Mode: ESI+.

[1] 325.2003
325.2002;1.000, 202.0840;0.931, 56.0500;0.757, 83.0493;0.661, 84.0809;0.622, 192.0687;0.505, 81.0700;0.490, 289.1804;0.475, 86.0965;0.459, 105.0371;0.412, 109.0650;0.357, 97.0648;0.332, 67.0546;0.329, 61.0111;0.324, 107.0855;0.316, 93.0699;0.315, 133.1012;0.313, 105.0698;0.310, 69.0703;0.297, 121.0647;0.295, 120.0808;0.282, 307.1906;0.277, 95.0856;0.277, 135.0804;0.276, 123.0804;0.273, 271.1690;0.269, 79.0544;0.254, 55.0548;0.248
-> Losses from the precursor: H2O to 307.1906, 2 H2O to 289.1804, 3 H2O to 271.1690. Fragments with one fitting formula: 133.1012 C10H13+, 120.0808 C8H10N+, 107.0855 C8H11+, 105.0698 C8H9+, 95.0856 C7H11+, 93.0699 C7H9+, 86.0965 C5H12N+, 84.0809 C5H10N+, 81.0700 C6H9+, 79.0544 C6H7+, 69.0703 C5H9+, 67.0546 C5H7+, 56.0500 C3H6N+, 55.0548 C4H7+. No confident formula. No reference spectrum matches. RT = 160 s

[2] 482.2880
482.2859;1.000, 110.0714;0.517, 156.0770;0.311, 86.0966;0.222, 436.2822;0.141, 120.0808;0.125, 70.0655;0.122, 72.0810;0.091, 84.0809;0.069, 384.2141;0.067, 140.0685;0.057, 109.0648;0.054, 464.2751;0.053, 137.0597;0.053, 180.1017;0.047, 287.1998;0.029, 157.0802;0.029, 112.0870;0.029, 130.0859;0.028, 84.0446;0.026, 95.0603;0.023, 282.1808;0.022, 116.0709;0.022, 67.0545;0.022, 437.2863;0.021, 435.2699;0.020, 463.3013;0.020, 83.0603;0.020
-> Losses from the precursor: CH2O2 to 436.2822. Fragments with one fitting formula: 120.0808 C8H10N+, 86.0966 C5H12N+, 84.0809 C5H10N+, 84.0446 C4H6NO+, 72.0810 C4H10N+, 70.0655 C4H8N+. Tentative formulas, best first: C24H40N3O7+ (93% of fragment height). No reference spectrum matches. RT = 161 s

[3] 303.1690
180.1019;1.000 (C10H14NO2+ loss of C7H9NO), 124.0757;0.215 (C7H10NO+ loss of C10H13NO2), 181.1054;0.130, 84.0809;0.125 (C5H10N+), 303.1688;0.085 (C17H23N2O3+ (precursor)), 257.1647;0.040
-> Ion formula probably C17H23N2O3+. Confidence 0.53. RT = 161 s

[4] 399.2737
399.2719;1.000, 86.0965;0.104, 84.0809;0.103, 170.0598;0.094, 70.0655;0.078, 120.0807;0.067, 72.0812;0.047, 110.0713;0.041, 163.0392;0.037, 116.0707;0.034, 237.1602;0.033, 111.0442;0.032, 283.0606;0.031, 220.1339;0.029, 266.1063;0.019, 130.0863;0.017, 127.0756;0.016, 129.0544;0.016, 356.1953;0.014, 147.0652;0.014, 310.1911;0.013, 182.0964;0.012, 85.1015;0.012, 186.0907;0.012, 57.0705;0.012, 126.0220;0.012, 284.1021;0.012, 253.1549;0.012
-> Fragments with one fitting formula: 120.0807 C8H10N+, 116.0707 C5H10NO2+, 86.0965 C5H12N+, 85.1015 C6H13+, 84.0809 C5H10N+, 72.0812 C4H10N+, 70.0655 C4H8N+, 57.0705 C4H9+. No confident formula. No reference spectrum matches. RT = 161 s

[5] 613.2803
86.0966;1.000 (C5H12N+), 462.2676;0.964 (C22H40NO9+ loss of C4H9NOS2), 70.0655;0.616 (C4H8N+), 337.2525;0.498, 126.0222;0.450 (C2H8NO3S+), 120.0809;0.424 (C8H10N+), 72.0810;0.364 (C4H10N+), 480.2773;0.312, 463.2705;0.236, 110.0713;0.218, 136.0759;0.210 (C8H10NO+), 319.2406;0.208, 84.0809;0.196 (C5H10N+), 208.0642;0.187 (C7H14NO4S+), 335.2357;0.110, 84.0445;0.106 (C4H6NO+), 116.0707;0.101 (C5H10NO2+), 227.1425;0.098 (C16H19O+), 213.1631;0.089 (C16H21+), 87.0558;0.083 (C3H7N2O+), 498.2921;0.082 (C23H48NO6S2+ loss of C3HNO4), 130.0869;0.079 (C6H12NO2+), 227.1804;0.077 (C17H23+), 129.1023;0.076 (C6H13N2O+), 460.2509;0.075, 199.1487;0.075 (C15H19+), 481.2852;0.065 (C23H45O8S+ loss of C3H4N2O2S), 353.2478;0.064
-> Tentatively 3-Sulfocholyltaurine, CC(CCC(=O)NCCS(=O)(=O)O)C1CCC2C3C(O)CC4CC(OS(=O)(=O)O)CCC4(C)C3CC(O)C12C or a related isomer (C26H45NO10S2, [M+NH4]+). Class: Steroids and steroid derivatives. Confidence 0.52. RT = 162 s.
Chance of each structure for C26H45NO10S2 [M+NH4]+: 3-Sulfocholyltaurine, CC(CCC(=O)NCCS(=O)(=O)O)C1CCC2C3C(O)CC4CC(OS(=O)(=O)O)CCC4(C)C3CC(O)C12C 0.39 | CC(CCC(=O)NCCS(=O)(=O)O)C1CCC2C3C(OS(=O)(=O)O)CC4CC(O)CCC4(C)C3CC(O)C12C 0.04 | not listed 0.57

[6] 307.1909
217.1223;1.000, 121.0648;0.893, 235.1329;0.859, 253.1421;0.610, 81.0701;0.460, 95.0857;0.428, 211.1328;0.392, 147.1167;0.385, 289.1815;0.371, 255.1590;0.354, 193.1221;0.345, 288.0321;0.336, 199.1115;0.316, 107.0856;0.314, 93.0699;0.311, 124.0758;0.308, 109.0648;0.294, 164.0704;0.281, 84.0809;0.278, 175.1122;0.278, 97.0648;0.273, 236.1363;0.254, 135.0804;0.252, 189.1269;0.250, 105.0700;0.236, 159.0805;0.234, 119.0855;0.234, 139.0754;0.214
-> Losses from the precursor: H2O to 289.1815. Fragments with one fitting formula: 147.1167 C11H15+, 119.0855 C9H11+, 107.0856 C8H11+, 105.0700 C8H9+, 95.0857 C7H11+, 93.0699 C7H9+, 84.0809 C5H10N+, 81.0701 C6H9+. No confident formula. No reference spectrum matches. RT = 163 s

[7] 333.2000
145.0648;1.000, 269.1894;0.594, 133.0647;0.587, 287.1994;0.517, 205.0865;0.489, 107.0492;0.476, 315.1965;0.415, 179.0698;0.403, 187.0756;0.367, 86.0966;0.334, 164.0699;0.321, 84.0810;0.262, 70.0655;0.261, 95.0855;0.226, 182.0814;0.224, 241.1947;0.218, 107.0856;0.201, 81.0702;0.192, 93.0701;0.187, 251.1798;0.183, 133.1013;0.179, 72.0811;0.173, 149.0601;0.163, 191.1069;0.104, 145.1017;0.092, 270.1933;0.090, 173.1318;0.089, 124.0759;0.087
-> Fragments with one fitting formula: 145.1017 C11H13+, 133.1013 C10H13+, 107.0856 C8H11+, 95.0855 C7H11+, 93.0701 C7H9+, 86.0966 C5H12N+, 84.0810 C5H10N+, 81.0702 C6H9+, 72.0811 C4H10N+, 70.0655 C4H8N+. No confident formula. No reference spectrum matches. RT = 163 s

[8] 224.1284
224.1284;1.000 (C12H18NO3+ (precursor)), 126.0220;0.497, 165.0546;0.393 (C9H9O3+ loss of C3H9N), 93.0700;0.325 (C7H9+ loss of C5H9NO3), 71.0495;0.255 (C4H7O+ loss of C8H11NO2), 121.0647;0.227 (C8H9O+ loss of C4H9NO2), 99.0442;0.182 (C5H7O2+ loss of C7H11NO), 200.9726;0.162, 58.0656;0.143 (C3H8N+ loss of C9H10O3), 207.1371;0.117, 79.0545;0.114 (C6H7+ loss of C6H11NO3), 159.9692;0.110, 155.9755;0.110, 141.9588;0.109, 60.0812;0.099 (C3H10N+ loss of C9H8O3), 113.9636;0.098, 206.0486;0.093, 95.0855;0.088 (C7H11+ loss of C5H7NO3), 95.0491;0.082 (C6H7O+ loss of C6H11NO2), 177.9566;0.081, 107.0857;0.079 (C8H11+ loss of C4H7NO3), 179.0704;0.074 (C10H11O3+ loss of C2H7N), 81.0700;0.039 (C6H9+ loss of C6H9NO3), 109.1010;0.038 (C8H13+ loss of C4H5NO3), 133.1007;0.038 (C10H13+ loss of C2H5NO3), 199.9970;0.034, 119.0490;0.034 (C8H7O+ loss of C4H11NO2), 81.0338;0.032 (C5H5O+ loss of C7H13NO2)
-> Ion formula probably C12H18NO3+. Confidence 0.61. RT = 163 s

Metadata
Organism: Mus musculus
Mass spectrometer: Q Exactive
Preparation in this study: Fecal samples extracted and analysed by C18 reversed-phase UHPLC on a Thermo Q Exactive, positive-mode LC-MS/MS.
Medium: regular chow diet
Treatment: control (no sleep disruption)
Method: C18 RP UHPLC, Q Exactive, positive mode
Strain: C57BL/6N
Latitude and longitude as deposited: 42.06 N, 87.67 W
Material: feces
Time: day 4 of sleep disruption
Project: ONR MouseStudy
MassIVE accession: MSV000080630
